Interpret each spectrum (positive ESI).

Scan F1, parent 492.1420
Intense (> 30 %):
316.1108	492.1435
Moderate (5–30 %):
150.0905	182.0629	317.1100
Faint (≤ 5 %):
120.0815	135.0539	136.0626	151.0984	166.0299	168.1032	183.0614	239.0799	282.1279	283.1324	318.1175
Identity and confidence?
Ion formula probably C22H26N3O8S+. Observed at 2.7 min.
Structure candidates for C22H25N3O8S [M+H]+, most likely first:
- 0.17 COc1c(C)cnc(CSc2nc3ccc(OC4OC(C(=O)O)C(O)C(O)C4O)cc3[nH]2)c1C (in silico)
- 0.83 other
Assigned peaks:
- m/z 150.0905 C9H12NO+
- m/z 151.0984 C9H13NO+•
- m/z 182.0629 C9H12NOS+
- m/z 183.0614 C4H11N2O6+
- m/z 316.1108 C16H18N3O2S+ (C6H8O6 lost)
- m/z 317.1100 C20H17N2S+ (C2H9NO8 lost)
- m/z 492.1435 C22H26N3O8S+ (precursor)

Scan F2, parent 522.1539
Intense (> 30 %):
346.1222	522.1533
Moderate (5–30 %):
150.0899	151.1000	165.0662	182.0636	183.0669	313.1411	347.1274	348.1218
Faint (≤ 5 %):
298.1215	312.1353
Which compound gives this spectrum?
C23H28N3O9S+; most likely C23H27N3O9S as [M+H]+. No structure assigned. Likely class: Organooxygen compounds. Observed at 2.7 min.
Assigned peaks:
- m/z 165.0662 C8H9N2O2+
- m/z 182.0636 C9H12NOS+
- m/z 313.1411 C17H19N3O3+•
- m/z 522.1533 C23H28N3O9S+ (precursor)

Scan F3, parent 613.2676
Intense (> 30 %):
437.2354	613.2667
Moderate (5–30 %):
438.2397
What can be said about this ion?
C24H46NaO16+; most likely C24H46O16 as [M+Na]+. No structure assigned. Another ion of the same compound would help confirm this. Observed at 2.7 min.
Assigned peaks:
- m/z 437.2354 C18H38NaO10+ (C6H8O6 lost)
- m/z 613.2667 C24H46NaO16+ (precursor)

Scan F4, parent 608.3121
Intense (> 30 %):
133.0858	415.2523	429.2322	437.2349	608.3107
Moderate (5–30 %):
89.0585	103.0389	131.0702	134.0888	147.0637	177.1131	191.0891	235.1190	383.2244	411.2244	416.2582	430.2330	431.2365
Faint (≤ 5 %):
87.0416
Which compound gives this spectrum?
Ion formula probably C24H50NO16+. Another ion of the same compound would help confirm this. Observed at 2.8 min.
Assigned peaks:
- m/z 89.0585 C4H9O2+
- m/z 103.0389 C4H7O3+
- m/z 131.0702 C6H11O3+
- m/z 133.0858 C6H13O3+
- m/z 415.2523 C18H39O10+ (C6H11NO6 lost)
- m/z 429.2322 C18H37O11+ (C6H13NO5 lost)
- m/z 608.3107 C24H50NO16+ (precursor)

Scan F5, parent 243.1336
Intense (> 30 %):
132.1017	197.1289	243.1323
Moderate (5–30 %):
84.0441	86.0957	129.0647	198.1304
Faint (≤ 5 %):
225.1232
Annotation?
C11H19N2O4+; most likely C11H18N2O4 as [M+H]+. No structure assigned. Observed at 2.6 min.
Structure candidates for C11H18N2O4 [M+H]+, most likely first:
- 0.07 3-(5-butan-2-yl-3,6-dioxopiperazin-2-yl)propanoic acid, CCC(C)C1NC(=O)C(CCC(=O)O)NC1=O
- 0.06 PyroglutamylIsoleucine, CCC(C)C(NC(=O)C1CCC(=O)N1)C(=O)O
- 0.05 Pyroglutamylleucine, CC(C)CC(NC(=O)C1CCC(=O)N1)C(=O)O
- 0.82 other
Assigned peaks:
- m/z 84.0441 C4H6NO+ (C7H13NO3 lost)
- m/z 86.0957 C5H12N+ (C6H7NO4 lost)
- m/z 129.0647 C5H9N2O2+ (C6H10O2 lost)
- m/z 132.1017 C6H14NO2+ (C5H5NO2 lost)
- m/z 197.1289 C10H17N2O2+ (CH2O2 lost)
- m/z 225.1232 C11H17N2O3+ (H2O lost)
- m/z 243.1323 C11H19N2O4+ (precursor)

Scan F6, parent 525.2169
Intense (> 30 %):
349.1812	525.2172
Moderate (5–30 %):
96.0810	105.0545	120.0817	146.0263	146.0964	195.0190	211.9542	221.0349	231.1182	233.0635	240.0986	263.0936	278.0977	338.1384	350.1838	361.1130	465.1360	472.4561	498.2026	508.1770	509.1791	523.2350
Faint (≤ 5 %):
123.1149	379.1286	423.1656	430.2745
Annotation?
Ion formula probably C20H38NaO14+. This scan alone may not settle the call. Observed at 2.6 min.

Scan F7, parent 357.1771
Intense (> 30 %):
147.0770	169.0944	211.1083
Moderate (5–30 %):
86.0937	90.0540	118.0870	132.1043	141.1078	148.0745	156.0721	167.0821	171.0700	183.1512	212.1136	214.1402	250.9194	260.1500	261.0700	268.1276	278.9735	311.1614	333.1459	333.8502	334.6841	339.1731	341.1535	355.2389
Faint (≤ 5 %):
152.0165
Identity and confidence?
Ion formula probably C15H25N4O6+. This scan alone may not settle the call. Observed at 2.6 min.

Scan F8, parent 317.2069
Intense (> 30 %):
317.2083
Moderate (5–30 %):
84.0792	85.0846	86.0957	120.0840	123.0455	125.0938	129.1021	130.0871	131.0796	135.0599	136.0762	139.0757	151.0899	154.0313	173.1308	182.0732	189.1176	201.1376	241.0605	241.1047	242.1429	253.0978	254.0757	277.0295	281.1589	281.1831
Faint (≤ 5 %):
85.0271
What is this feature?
Small ions: 129.1021 C6H13N2O+. Observed at 2.7 min.

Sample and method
Sample origin: Homo sapiens
Instrument: maXis
Preparation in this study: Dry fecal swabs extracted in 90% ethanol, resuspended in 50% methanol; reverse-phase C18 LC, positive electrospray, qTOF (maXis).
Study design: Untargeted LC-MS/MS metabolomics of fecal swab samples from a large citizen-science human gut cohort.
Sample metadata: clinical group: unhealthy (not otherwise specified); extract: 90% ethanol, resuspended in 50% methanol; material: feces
Title: AmericanGut3K dataset
